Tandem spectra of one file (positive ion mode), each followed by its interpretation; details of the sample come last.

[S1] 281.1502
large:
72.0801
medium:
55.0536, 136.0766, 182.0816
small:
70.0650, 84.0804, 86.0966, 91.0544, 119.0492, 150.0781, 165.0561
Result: Likely Val-Tyr, CC(C)C(N)C(=O)NC(Cc1ccc(O)cc1)C(=O)O or a close isomer (C14H20N2O4, [M+H]+). Confidence 0.74. RT = 5.5 min.
Annotated peaks: 55.0536 C4H7+; 70.0650 C4H8N+; 72.0801 C4H10N+; 84.0804 C5H10N+; 86.0966 C5H12N+; 91.0544 C7H7+; 119.0492 C8H7O+; 136.0766 C8H10NO+; 182.0816 C9H12NO3+ loss of C5H9NO
Possible structures for C14H20N2O4 [M+H]+ (probability): Val-Tyr, CC(C)C(N)C(=O)NC(Cc1ccc(O)cc1)C(=O)O (74%); none of these (26%)

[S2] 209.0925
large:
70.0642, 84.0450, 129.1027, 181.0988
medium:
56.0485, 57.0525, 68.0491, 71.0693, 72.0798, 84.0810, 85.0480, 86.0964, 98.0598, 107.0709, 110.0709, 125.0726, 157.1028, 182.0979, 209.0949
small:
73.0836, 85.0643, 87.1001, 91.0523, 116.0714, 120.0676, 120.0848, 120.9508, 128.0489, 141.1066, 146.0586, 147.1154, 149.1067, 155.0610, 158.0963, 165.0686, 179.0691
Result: Ion formula C10H13N2O3+; adduct and structure open. A better scan would help confirm this. RT = 5.4 min

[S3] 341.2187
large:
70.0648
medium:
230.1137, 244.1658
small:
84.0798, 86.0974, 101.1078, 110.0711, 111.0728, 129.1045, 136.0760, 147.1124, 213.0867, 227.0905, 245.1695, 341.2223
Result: Likely prolylprolyllysine, NCCCCC(NC(=O)C1CCCN1C(=O)C1CCCN1)C(=O)O or a close isomer (C16H28N4O4, [M+H]+). Confidence 0.76. RT = 5.5 min.
Annotated peaks: 70.0648 C4H8N+; 86.0974 C5H12N+; 101.1078 C5H13N2+; 110.0711 C5H8N3+; 136.0760 C8H10NO+; 147.1124 C6H15N2O2+; 213.0867 C9H13N2O4+; 230.1137 C9H16N3O4+; 244.1658 C11H22N3O3+ loss of C5H7NO; 341.2223 C16H29N4O4+ precursor
Possible structures for C16H28N4O4 [M+H]+ (probability): prolylprolyllysine, NCCCCC(NC(=O)C1CCCN1C(=O)C1CCCN1)C(=O)O (30%); none of these (70%)

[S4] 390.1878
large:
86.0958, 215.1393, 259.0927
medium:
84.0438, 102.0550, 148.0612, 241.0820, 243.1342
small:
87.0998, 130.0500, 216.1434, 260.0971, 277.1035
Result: Tentatively Leu-Glu-Glu, CC(C)CC(N)C(=O)NC(CCC(=O)O)C(=O)NC(CCC(=O)O)C(=O)O or a related isomer (C16H27N3O8, [M+H]+). Confidence 0.52. RT = 5.4 min.
Annotated peaks: 84.0438 C4H6NO+; 86.0958 C5H12N+; 102.0550 C4H8NO2+; 130.0500 C5H8NO3+; 148.0612 C5H10NO4+; 215.1393 C10H19N2O3+; 241.0820 C10H13N2O5+; 243.1342 C11H19N2O4+; 259.0927 C10H15N2O6+; 277.1035 C10H17N2O7+
Possible structures for C16H27N3O8 [M+H]+ (probability): Leu-Glu-Glu, CC(C)CC(N)C(=O)NC(CCC(=O)O)C(=O)NC(CCC(=O)O)C(=O)O (40%); Ile-Glu-Glu, CCC(C)C(N)C(=O)NC(CCC(=O)O)C(=O)NC(CCC(=O)O)C(=O)O (6%); none of these (54%)

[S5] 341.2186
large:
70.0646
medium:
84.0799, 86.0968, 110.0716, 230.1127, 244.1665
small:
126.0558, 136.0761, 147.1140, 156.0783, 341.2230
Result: Likely prolylprolyllysine, NCCCCC(NC(=O)C1CCCN1C(=O)C1CCCN1)C(=O)O or a close isomer (C16H28N4O4, [M+H]+). Class: Polypeptides. Confidence 0.77. RT = 5.5 min.
Annotated peaks: 70.0646 C4H8N+; 86.0968 C5H12N+; 110.0716 C5H8N3+; 126.0558 C6H8NO2+; 136.0761 C8H10NO+; 147.1140 C6H15N2O2+; 244.1665 C11H22N3O3+ loss of C5H7NO; 341.2230 C16H29N4O4+ precursor
Possible structures for C16H28N4O4 [M+H]+ (probability): prolylprolyllysine, NCCCCC(NC(=O)C1CCCN1C(=O)C1CCCN1)C(=O)O (31%); none of these (69%)

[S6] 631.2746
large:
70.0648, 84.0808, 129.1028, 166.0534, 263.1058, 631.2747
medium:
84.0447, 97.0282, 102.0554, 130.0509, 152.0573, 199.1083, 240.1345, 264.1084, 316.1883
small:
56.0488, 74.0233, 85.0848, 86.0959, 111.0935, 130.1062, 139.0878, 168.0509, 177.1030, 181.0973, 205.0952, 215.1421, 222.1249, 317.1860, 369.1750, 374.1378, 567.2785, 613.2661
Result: Ion formula probably C26H43N6O10S+. Confidence 0.67. RT = 5.5 min.
Annotated peaks: 56.0488 C3H6N+; 70.0648 C4H8N+; 74.0233 C2H4NO2+; 84.0447 C4H6NO+; 84.0808 C5H10N+; 86.0959 C5H12N+; 97.0282 C5H5O2+; 102.0554 C4H8NO2+; 129.1028 C6H13N2O+; 130.0509 C5H8NO3+; 139.0878 C7H11N2O+; 152.0573 C5H6N5O+; 166.0534 C5H12NO3S+; 168.0509 C4H10NO6+; 177.1030 C10H13N2O+; 181.0973 C9H13N2O2+; 199.1083 C9H15N2O3+; 222.1249 C11H16N3O2+; 240.1345 C11H18N3O3+; 317.1860 C18H25N2O3+; 374.1378 C15H24N3O6S+; 567.2785 C25H39N6O9+ loss of CH4OS; 613.2661 C26H41N6O9S+ loss of H2O; 631.2747 C26H43N6O10S+ precursor

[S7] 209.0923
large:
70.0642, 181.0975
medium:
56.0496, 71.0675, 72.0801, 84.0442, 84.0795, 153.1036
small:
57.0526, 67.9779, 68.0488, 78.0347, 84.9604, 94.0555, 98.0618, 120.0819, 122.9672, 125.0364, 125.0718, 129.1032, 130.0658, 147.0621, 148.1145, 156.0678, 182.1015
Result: Ion formula C10H13N2O3+; adduct and structure open. A better scan would help confirm this. RT = 5.5 min

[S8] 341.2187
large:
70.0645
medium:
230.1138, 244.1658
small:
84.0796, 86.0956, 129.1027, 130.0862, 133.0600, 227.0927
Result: Likely prolylprolyllysine, NCCCCC(NC(=O)C1CCCN1C(=O)C1CCCN1)C(=O)O or a close isomer (C16H28N4O4, [M+H]+). Confidence 0.77. RT = 5.5 min.
Annotated peaks: 70.0645 C4H8N+; 129.1027 C6H13N2O+; 130.0862 C6H12NO2+; 133.0600 C4H9N2O3+; 230.1138 C9H16N3O4+; 244.1658 C11H22N3O3+ loss of C5H7NO
Possible structures for C16H28N4O4 [M+H]+ (probability): prolylprolyllysine, NCCCCC(NC(=O)C1CCCN1C(=O)C1CCCN1)C(=O)O (31%); none of these (69%)

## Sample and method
Sample origin: Pseudomonas aeruginosa
Acquired on: timsTOF Pro
Study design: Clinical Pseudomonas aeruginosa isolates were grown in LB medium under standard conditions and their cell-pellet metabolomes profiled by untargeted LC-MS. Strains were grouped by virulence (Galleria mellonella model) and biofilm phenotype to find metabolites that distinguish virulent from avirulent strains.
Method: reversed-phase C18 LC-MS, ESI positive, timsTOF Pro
Extract: methanol
Material: bacterial cell pellet
Strain: isolate MHH16563
Time: grown to OD600 about 2
Medium: LB medium
Study: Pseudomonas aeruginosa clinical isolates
